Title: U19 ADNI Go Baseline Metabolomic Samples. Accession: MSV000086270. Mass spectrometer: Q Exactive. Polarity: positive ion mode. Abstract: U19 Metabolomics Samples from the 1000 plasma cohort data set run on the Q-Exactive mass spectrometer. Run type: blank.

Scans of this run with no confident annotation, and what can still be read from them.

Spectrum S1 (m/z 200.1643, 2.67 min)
55.935	144;
67.055	365 C5H7+;
69.070	169 C5H9+;
71.050	195 C4H7O+;
81.070	775 C6H9+;
85.065	399 C5H9O+;
88.969	190;
95.086	840 C7H11+;
109.101	301 C8H13+;
123.117	156;
128.143	308;
128.951	1000;
131.974	126;
135.945	347;
146.961	294;
147.117	298 C11H15+;
158.961	277;
165.127	206 C11H17O+
Which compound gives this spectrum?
Composition C11H22NO2+; not identified further. (p = 0.96)

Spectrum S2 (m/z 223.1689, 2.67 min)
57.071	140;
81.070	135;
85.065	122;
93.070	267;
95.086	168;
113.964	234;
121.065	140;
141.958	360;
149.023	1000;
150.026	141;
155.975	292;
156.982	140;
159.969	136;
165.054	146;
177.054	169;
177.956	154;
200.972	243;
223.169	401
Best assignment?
Composition C14H23O2+; not identified further. Much of the strong signal is not assigned to this ion.

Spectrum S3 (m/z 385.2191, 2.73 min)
59.050	252 C3H7O+;
80.948	34;
87.044	47 C4H7O2+;
89.060	42 C4H9O2+;
117.091	68 C6H13O2+;
133.086	36 C6H13O3+;
151.812	36;
155.107	38 C9H15O2+;
178.110	35;
252.058	34;
338.366	36;
360.657	34;
385.219	1000 precursor
What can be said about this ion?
Likely formula C18H34O7 ([M+Na]+, ion C18H34NaO7+). This ion alone may not settle the call. (p = 0.77)

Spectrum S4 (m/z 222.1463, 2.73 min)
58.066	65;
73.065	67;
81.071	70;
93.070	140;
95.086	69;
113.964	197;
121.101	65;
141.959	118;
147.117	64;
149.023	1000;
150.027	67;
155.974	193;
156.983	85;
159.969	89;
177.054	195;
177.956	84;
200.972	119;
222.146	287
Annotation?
Tentative composition C11H21NNaO2+. This ion alone may not settle the call. Much of the strong signal is not assigned to this ion.

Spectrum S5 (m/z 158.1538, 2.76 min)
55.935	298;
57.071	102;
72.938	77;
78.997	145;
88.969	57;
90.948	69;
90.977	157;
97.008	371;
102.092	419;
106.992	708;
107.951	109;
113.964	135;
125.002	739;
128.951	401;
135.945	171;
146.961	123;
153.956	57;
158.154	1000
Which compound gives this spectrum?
Tentative composition C9H20NO+. Much of the strong signal is not assigned to this ion.

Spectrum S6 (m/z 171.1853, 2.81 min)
69.070	103 C5H9+;
72.045	124;
83.086	89 C6H11+;
88.076	78;
89.071	182;
89.940	78;
97.008	99;
100.112	1000 C6H14N+;
107.951	135;
109.101	112;
113.107	94 C6H13N2+;
125.961	87;
128.143	133 C8H18N+;
130.966	438;
142.146	317;
148.977	489;
150.014	88;
171.185	89 precursor
What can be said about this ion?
Likely formula C10H22N2 ([M+H]+, ion C10H23N2+). (p = 0.84)

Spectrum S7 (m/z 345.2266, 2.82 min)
71.050	172 C4H7O+;
79.055	115 C6H7+;
80.948	164;
81.070	346 C6H9+;
93.070	120 C7H9+;
95.049	210 C6H7O+;
95.086	152 C7H11+;
97.065	224 C6H9O+;
99.081	140 C6H11O+;
109.065	661 C7H9O+;
123.080	563 C8H11O+;
125.096	135 C8H13O+;
127.075	189 C7H11O2+;
149.096	180 C10H13O+;
237.148	207;
273.184	212;
291.195	1000 C18H27O3+;
292.198	211
Best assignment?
Tentatively delta14-9-PhytoF, CCC(O)C=CC(O)C1CC(O)C(CCCCCCCC(=O)O)O1 or a related isomer (C18H32O6, [M+H]+). (p = 0.61).
Structure candidates for C18H32O6 [M+H]+, most likely first: delta14-9-PhytoF, CCC(O)C=CC(O)C1CC(O)C(CCCCCCCC(=O)O)O1 0.10; delta14-10-PhytoF, CCC(O)C=CC1OC(C(O)CCCCCCCC(=O)O)CC1O 0.05; FA 18:2+4O, CCC(O)C1CC(O)C(C=CC(O)CCCCCCCC(=O)O)O1 0.04; delta10-13-PhytoF, CCC1OC(C(O)C=CC(O)CCCCCCCC(=O)O)CC1O 0.03; none of these 0.78

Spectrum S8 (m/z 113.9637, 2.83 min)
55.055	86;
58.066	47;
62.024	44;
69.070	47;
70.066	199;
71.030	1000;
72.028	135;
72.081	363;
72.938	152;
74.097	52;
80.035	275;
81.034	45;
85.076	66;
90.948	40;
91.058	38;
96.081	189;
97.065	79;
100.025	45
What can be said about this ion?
No confident match or formula.

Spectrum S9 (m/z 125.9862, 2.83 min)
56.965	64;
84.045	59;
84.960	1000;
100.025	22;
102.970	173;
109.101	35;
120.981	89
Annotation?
Reads as calcium adduct ion (CaC3H4NO2+). (p = 0.65)

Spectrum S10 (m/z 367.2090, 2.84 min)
57.034	33 C3H5O+;
59.050	178 C3H7O+;
89.060	91 C4H9O2+;
91.886	32;
93.070	34 C7H9+;
96.922	35;
99.044	34 C5H7O2+;
101.060	148 C5H9O2+;
111.044	44 C6H7O2+;
111.081	31 C7H11O+;
113.096	44 C7H13O+;
117.091	54 C6H13O2+;
123.080	42 C8H11O+;
195.123	80 C8H19O5+;
254.104	98;
295.153	39 C14H24NaO5+;
349.200	41 C18H30NaO5+;
367.208	1000 precursor
What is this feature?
Tentative composition C18H32NaO6+. This scan alone may not settle the call. (p = 0.72)

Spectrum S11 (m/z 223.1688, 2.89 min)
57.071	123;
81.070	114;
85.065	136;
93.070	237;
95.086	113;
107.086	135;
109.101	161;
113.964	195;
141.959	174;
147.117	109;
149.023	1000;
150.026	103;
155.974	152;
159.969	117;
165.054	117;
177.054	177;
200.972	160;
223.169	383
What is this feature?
Composition C14H23O2+; not identified further. Much of the strong signal is not assigned to this ion.

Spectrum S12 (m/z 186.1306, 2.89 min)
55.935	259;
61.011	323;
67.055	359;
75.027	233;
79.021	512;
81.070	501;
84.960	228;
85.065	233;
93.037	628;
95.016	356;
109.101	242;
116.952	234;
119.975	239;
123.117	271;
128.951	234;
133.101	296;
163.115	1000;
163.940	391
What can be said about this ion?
Low-mass fragments fit 109.101 C8H13+, 81.070 C6H9+.

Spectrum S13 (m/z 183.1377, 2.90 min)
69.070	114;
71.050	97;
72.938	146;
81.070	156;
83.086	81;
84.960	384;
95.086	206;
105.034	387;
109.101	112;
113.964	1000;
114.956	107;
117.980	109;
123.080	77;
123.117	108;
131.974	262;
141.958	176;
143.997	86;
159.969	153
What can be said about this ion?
Composition C11H19O2+; not identified further. Much of the strong signal is not assigned to this ion.

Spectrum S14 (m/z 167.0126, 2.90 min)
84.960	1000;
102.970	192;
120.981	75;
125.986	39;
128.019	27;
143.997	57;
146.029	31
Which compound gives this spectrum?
Reads as inorganic or metal-containing ion. (p = 0.80)

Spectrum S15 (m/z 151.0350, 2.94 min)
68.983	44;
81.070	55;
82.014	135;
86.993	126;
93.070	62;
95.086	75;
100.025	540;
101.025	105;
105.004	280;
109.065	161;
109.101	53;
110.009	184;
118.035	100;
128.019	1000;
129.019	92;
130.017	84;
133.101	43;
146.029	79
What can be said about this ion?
Reads as magnesium adduct ion (MgC5H7N2O2+). (p = 0.79)

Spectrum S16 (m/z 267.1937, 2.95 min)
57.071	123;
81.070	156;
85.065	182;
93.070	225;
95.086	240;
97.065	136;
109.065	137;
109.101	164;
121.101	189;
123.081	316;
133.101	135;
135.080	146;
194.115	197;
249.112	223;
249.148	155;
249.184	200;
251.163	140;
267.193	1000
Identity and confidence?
Losses from the precursor: H2O to 249.184. Low-mass fragments fit 135.080 C9H11O+, 133.101 C10H13+, 123.081 C8H11O+, 109.065 C7H9O+, 85.065 C5H9O+.

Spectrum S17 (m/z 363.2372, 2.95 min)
57.034	79 C3H5O+;
81.070	168 C6H9+;
90.977	149;
93.070	80 C7H9+;
95.049	131 C6H7O+;
95.086	79 C7H11+;
97.065	89 C6H9O+;
99.081	86 C6H11O+;
107.086	79 C8H11+;
109.065	463 C7H9O+;
123.080	295 C8H11O+;
125.096	110 C8H13O+;
135.080	80 C9H11O+;
149.096	151 C10H13O+;
237.148	104;
273.184	170 C18H25O2+;
291.195	1000 C18H27O3+;
292.198	191
Identity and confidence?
Likely formula C18H34O7 ([M+H]+, ion C18H35O7+). (p = 0.80)

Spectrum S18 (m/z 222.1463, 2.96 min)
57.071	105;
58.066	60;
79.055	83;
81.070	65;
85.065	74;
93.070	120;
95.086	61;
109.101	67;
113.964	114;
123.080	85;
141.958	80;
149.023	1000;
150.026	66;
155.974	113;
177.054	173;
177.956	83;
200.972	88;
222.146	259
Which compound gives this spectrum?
Tentative composition C11H21NNaO2+. This ion alone may not settle the call. Much of the strong signal is not assigned to this ion.

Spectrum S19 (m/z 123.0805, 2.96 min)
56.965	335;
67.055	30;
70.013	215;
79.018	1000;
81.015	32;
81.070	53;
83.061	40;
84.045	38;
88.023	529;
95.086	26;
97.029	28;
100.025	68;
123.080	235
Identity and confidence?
Likely formula C8H10O ([M+H]+, ion C8H11O+).

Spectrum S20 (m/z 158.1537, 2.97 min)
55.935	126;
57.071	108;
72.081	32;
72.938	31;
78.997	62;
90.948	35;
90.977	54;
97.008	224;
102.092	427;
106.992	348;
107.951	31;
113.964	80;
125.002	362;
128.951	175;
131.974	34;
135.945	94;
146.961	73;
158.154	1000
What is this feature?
Composition C9H20NO+; not identified further.

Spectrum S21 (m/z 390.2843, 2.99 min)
57.071	104 C4H9+;
71.086	139 C5H11+;
97.065	25;
109.065	32;
123.080	48 C8H11O+;
149.023	1000 C8H5O3+;
150.027	61;
167.034	93 C8H7O4+;
273.184	35;
291.195	251 C18H27O3+;
292.198	52;
309.205	21;
327.216	29
Identity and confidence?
Tentative composition C20H40NO6+. The call may need more than this one scan. (p = 0.74)

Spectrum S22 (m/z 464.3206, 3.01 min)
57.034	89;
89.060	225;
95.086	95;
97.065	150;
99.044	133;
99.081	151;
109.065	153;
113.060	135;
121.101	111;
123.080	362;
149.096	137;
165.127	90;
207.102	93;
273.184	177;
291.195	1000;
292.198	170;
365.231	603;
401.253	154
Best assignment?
Low-mass fragments fit 165.127 C11H17O+, 149.096 C10H13O+, 123.080 C8H11O+, 113.060 C6H9O2+, 109.065 C7H9O+, 99.081 C6H11O+, 99.044 C5H7O2+, 97.065 C6H9O+, 95.086 C7H11+, 89.060 C4H9O2+.

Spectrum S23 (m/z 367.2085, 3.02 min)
59.050	126 C3H7O+;
69.070	17 C5H9+;
87.044	16 C4H7O2+;
89.060	54 C4H9O2+;
97.065	25 C6H9O+;
101.060	119 C5H9O2+;
113.096	29 C7H13O+;
117.091	21 C6H13O2+;
123.080	31 C8H11O+;
133.086	20 C6H13O3+;
183.137	17 C11H19O2+;
195.123	63 C8H19O5+;
254.105	51;
267.111	16;
309.167	20 C15H26NaO5+;
349.198	47;
350.200	17;
367.208	1000 precursor
Identity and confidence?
Likely formula C18H32O6 ([M+Na]+, ion C18H32NaO6+). (p = 0.84)

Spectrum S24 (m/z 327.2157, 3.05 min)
57.034	117 C3H5O+;
59.050	96 C3H7O+;
67.055	85 C5H7+;
81.070	91 C6H9+;
93.070	110 C7H9+;
95.086	94 C7H11+;
99.081	165 C6H11O+;
107.049	91 C7H7O+;
109.065	165 C7H9O+;
109.101	81 C8H13+;
121.065	83 C8H9O+;
123.080	321 C8H11O+;
131.085	86 C10H11+;
149.096	297 C10H13O+;
219.138	104;
273.184	216 C18H25O2+;
291.195	1000;
292.198	228
Identity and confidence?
Likely formula C18H30O5 ([M+H]+, ion C18H31O5+). (p = 0.71)

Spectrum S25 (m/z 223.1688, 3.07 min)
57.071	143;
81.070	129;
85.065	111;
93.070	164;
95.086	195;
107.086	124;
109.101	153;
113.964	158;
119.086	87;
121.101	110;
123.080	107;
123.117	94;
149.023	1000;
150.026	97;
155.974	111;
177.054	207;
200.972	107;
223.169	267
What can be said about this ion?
Composition C14H23O2+; not identified further. This scan alone may not settle the call. Much of the strong signal is not assigned to this ion.
